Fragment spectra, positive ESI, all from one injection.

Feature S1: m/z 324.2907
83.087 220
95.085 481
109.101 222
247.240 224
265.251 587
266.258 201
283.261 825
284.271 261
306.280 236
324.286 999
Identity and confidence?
The ion is C20H38NO2+. (p = 0.96). Eluted at 6.4 min.
Fragment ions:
324.286 C20H38NO2+ (precursor)
306.280 C20H36NO+
265.251 C18H33O+
109.101 C8H13+
95.085 C7H11+

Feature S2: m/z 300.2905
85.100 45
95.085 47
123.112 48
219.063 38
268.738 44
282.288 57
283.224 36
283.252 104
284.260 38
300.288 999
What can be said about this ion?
Ion formula probably C18H38NO2+. Eluted at 6.6 min.

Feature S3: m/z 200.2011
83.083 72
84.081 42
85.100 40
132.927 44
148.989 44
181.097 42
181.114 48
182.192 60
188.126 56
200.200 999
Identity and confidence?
Ion formula probably C12H26NO+. Eluted at 6.4 min.

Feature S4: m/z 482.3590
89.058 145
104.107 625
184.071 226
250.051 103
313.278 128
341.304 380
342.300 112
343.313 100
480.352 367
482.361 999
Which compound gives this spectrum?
The ion is C24H53NO6P+. A better scan would help confirm this. Eluted at 6.6 min.

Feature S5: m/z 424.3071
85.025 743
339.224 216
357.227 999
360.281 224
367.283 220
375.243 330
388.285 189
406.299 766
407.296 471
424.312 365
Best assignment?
Ion formula probably C24H42NO5+. A better scan would help confirm this. Eluted at 6.4 min.

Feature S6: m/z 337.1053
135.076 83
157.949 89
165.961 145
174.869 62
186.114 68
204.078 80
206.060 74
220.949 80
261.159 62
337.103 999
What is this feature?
The ion is C18H18NaO5+. This ion alone may not settle the call. Eluted at 6.7 min.

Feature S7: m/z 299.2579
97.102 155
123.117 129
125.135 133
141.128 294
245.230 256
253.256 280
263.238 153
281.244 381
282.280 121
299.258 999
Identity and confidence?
The ion is C18H35O3+. Eluted at 6.5 min.

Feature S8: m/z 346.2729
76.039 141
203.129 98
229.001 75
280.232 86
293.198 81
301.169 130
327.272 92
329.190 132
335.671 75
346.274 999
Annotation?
Ion formula probably C22H36NO2+. A better scan would help confirm this. Eluted at 6.4 min.

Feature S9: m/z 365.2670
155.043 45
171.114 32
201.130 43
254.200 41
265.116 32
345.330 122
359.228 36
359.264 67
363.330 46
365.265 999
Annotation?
Ion formula probably C20H38NaO4+. This ion alone may not settle the call. Eluted at 6.4 min.

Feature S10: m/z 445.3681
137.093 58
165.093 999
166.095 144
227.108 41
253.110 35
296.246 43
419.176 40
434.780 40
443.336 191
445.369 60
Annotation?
The ion is C29H49O3+. A better scan would help confirm this. Eluted at 6.5 min.

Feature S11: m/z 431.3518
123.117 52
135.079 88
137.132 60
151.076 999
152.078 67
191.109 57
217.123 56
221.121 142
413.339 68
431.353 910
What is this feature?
Ion formula probably C28H47O3+. A better scan would help confirm this. (p = 0.82). Eluted at 6.6 min.
Fragment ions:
431.353 C28H47O3+ (precursor)
217.123 C14H17O2+
151.076 C9H11O2+
137.132 C10H17+
123.117 C9H15+

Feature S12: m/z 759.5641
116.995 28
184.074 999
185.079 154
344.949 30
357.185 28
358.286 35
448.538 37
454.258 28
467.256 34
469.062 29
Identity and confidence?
Ion formula probably C41H80N2O8P+. Eluted at 6.5 min.
Fragment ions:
184.074 C5H15NO4P+

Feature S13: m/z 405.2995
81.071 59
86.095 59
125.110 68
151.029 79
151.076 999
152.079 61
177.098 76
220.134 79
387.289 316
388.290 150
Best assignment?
Ion formula probably C25H41O4+. (p = 0.80). Eluted at 6.7 min.
Chance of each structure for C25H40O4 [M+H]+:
11'-Carboxy-gamma-chromanol, Cc1c(O)cc2c(c1C)OC(C)(CCCC(C)CCCC(C)CCC(=O)O)CC2: 0.14
something else: 0.86
Fragment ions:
387.289 C25H39O3+
151.076 C9H11O2+

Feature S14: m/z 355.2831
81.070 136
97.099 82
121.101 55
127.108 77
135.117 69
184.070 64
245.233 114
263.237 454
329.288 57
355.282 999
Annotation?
Tentatively the lipid MG 18:2 (C21H38O4, [M+H]+). (p = 0.58). Eluted at 6.7 min.
Fragment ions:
355.282 C21H39O4+ (precursor)
263.237 C18H31O+
135.117 C10H15+
121.101 C9H13+
81.070 C6H9+

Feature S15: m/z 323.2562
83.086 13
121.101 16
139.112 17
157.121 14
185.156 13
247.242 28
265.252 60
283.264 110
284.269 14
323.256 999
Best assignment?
Ion formula probably C18H36NaO3+. (p = 0.85). Eluted at 6.3 min.
Fragment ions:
323.256 C18H36NaO3+ (precursor)
283.264 C18H35O2+
265.252 C18H33O+
247.242 C18H31+
157.121 C9H17O2+
139.112 C9H15O+
121.101 C9H13+
83.086 C6H11+

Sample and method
Organism or sample type: Homo sapiens
MS platform: impact
Clinical group: healthy
Method: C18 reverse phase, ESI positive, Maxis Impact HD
Extract: ethanol-water (9:1)
Time: day 2
Material: feces
Study: Malawi Legume Study
